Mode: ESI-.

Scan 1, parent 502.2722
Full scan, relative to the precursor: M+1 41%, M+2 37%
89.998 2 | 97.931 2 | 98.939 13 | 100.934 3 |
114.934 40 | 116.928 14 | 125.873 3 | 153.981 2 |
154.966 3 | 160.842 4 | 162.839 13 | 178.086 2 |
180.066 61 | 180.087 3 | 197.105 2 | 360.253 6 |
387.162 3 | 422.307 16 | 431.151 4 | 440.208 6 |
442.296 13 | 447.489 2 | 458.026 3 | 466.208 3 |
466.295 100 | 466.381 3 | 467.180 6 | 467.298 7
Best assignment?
Tentative composition C29H41ClNO4-. Confidence 0.59. Retention 6.1 min. Collision energy 30.
Annotated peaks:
m/z 466.295 C29H40NO4- loss of HCl
m/z 442.296 C27H40NO4- loss of C2HCl
m/z 422.307 C28H40NO2- loss of CHClO2
m/z 360.253 C22H34NO3-
m/z 180.066 C9H10NO3-

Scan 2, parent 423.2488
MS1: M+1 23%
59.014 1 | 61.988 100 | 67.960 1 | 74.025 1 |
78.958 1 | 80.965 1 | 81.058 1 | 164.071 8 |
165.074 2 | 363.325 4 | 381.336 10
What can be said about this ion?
Ranked ion formulas (unconfirmed): C22H35N2O6- 0.58. Retention 6.1 min. Collision energy 30.

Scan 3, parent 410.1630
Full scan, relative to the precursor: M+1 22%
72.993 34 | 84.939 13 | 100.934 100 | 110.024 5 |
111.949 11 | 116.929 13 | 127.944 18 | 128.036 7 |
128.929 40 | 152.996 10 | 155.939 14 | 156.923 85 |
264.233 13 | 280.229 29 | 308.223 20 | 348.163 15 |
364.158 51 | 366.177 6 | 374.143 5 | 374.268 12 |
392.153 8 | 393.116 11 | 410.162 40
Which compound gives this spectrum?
Mass differences fit CH2O2 to 364.158. Retention 6.0 min. Collision energy 30.

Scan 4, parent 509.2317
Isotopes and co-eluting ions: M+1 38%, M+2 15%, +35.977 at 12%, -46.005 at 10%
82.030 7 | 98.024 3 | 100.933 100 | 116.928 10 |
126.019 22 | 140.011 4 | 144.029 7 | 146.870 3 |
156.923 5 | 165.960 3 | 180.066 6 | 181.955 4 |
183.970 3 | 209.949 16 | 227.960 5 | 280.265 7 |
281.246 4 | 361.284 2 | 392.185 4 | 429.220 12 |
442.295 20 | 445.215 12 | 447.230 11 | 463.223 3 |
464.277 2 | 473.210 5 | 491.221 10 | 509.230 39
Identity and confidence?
Mass differences fit CH2O2 + H2O to 445.215. Retention 6.1 min. Collision energy 30.

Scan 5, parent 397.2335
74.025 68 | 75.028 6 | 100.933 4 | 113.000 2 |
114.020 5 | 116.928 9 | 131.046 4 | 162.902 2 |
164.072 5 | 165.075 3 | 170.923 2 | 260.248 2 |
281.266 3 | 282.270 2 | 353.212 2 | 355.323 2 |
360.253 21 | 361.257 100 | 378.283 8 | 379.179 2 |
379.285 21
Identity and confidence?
Mass differences fit HCl to 361.257. Retention 6.1 min. Collision energy 30.

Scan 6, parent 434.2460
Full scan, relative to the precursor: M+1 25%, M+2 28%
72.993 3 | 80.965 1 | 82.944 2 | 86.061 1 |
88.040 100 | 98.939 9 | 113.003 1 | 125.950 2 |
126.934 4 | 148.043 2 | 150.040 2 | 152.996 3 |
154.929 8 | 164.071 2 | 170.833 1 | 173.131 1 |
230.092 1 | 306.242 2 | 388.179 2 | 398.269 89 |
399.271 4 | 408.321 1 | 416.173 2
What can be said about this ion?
Likely formula C25H37NO3 ([M+Cl]-, ion C25H37ClNO3-). Another ion of the same compound would help confirm this. Confidence 0.72. Retention 6.2 min. Collision energy 30.
Annotated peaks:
m/z 398.269 C25H36NO3- loss of HCl
m/z 88.040 C3H6NO2-

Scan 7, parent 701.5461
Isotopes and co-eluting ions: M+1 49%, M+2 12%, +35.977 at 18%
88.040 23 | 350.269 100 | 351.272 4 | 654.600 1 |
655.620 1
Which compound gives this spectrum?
Tentative composition C42H73N2O6-. Another ion of the same compound would help confirm this. Confidence 0.76. Retention 6.3 min. Collision energy 30.
Annotated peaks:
m/z 350.269 C21H36NO3-
m/z 88.040 C3H6NO2-

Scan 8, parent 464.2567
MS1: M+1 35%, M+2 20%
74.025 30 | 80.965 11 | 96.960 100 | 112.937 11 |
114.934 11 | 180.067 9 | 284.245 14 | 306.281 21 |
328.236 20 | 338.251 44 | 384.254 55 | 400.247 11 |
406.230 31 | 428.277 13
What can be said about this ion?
Composition C26H39ClNO4-; not identified further. Another ion of the same compound would help confirm this. Retention 6.0 min. Collision energy 30.

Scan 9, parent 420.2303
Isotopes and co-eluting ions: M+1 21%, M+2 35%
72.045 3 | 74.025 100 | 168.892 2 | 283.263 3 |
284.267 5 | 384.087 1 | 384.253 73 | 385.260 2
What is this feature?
Tentative composition C24H35ClNO3-. Confidence 0.73. Retention 6.1 min. Collision energy 30.
Annotated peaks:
m/z 384.253 C24H34NO3- loss of HCl
m/z 74.025 C2H4NO2-

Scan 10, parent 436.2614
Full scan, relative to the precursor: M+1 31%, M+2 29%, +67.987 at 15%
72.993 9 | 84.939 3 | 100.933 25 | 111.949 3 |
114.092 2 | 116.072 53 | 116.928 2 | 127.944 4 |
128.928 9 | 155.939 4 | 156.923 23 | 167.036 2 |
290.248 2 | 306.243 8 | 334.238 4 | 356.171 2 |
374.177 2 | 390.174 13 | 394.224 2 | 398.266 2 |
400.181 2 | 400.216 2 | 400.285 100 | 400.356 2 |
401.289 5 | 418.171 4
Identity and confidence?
Tentative composition C25H39ClNO3-. Confidence 0.83. Retention 6.2 min. Collision energy 30.
Annotated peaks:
m/z 400.285 C25H38NO3- loss of HCl
m/z 306.243 C19H32NO2-
m/z 116.072 C5H10NO2-
m/z 72.993 C2HO3-

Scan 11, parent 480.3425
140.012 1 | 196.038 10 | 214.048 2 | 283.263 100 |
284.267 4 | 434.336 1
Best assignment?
Ranked ion formulas (unconfirmed): C26H46N3O5- 0.20. The spectrum may be mixed. Retention 6.2 min. Collision energy 30.

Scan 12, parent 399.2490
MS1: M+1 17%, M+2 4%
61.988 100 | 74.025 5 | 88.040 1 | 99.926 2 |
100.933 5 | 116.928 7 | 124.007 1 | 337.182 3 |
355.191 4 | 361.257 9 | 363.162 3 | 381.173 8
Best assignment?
Tentative composition C22H37ClNO3-. The selected precursor is its M+1 isotope peak. Confidence 0.87. Retention 6.1 min. Collision energy 30.

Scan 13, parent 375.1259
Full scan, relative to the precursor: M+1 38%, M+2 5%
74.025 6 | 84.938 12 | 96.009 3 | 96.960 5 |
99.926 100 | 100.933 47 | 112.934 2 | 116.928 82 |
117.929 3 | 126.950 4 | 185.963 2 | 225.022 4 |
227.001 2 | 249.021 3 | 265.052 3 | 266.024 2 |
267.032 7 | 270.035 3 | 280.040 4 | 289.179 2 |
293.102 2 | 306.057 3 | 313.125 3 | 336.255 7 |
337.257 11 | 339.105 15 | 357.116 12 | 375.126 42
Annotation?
Mass differences fit H2O to 357.116, 2 H2O to 339.105. Retention 6.2 min. Collision energy 30.

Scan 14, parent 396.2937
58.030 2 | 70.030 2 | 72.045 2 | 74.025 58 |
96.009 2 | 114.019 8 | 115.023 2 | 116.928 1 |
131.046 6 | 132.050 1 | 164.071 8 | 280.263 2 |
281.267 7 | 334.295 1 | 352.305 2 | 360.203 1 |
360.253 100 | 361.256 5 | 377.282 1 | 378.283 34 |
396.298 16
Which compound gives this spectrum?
Probably FA 18:1 amide of asparagine, C22H40N2O4, as [M-H]-. The selected precursor is its M+1 isotope peak. Confidence 0.83. The spectrum may be mixed. Retention 6.1 min. Collision energy 30.

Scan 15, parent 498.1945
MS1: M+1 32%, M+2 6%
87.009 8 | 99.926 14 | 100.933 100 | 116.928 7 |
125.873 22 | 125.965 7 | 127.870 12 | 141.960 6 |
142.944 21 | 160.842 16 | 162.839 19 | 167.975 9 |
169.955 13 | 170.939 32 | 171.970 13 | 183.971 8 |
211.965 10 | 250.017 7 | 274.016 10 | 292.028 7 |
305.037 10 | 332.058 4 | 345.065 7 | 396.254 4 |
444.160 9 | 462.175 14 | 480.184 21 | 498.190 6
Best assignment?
Mass differences fit H2O to 480.184. Retention 6.2 min. Collision energy 30.

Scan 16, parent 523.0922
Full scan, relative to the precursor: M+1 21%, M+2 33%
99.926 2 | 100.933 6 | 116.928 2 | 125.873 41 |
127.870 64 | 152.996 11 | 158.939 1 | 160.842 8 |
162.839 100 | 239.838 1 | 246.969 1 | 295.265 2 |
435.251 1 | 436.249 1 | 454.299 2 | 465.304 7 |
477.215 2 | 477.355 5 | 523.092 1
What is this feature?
Likely inorganic or metal-containing ion. Confidence 0.65. Retention 6.1 min. Collision energy 30.

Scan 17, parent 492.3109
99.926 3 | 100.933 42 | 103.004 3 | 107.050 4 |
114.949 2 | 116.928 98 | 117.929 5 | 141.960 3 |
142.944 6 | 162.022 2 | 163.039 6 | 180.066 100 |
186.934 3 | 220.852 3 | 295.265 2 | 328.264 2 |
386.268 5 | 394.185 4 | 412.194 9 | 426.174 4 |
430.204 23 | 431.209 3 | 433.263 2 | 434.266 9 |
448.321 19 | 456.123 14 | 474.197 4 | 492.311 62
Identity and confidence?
Tentative composition C31H42NO4-. The spectrum may be mixed. Retention 6.1 min. Collision energy 30.

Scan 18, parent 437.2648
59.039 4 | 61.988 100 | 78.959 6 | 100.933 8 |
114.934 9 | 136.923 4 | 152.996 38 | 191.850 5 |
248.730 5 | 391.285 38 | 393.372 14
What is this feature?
Tentative composition C25H39ClNO3-. The selected precursor is its M+1 isotope peak. Confidence 0.81. The spectrum may be mixed. Retention 6.3 min. Collision energy 30.

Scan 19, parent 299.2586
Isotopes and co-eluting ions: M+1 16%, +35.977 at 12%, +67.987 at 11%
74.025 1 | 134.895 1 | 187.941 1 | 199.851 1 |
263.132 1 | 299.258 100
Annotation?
Composition C18H35O3-; not identified further. Retention 6.1 min. Collision energy 30.

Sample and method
Species: Mus musculus
Acquired on: Thermo Orbitrap Exploris 120
This injection: treatment: saline control (gavage); extract: 80% methanol-water; material: ileal contents; time: 8 weeks; dose: 0 mg/kg; strain: C57BL/6J
Title: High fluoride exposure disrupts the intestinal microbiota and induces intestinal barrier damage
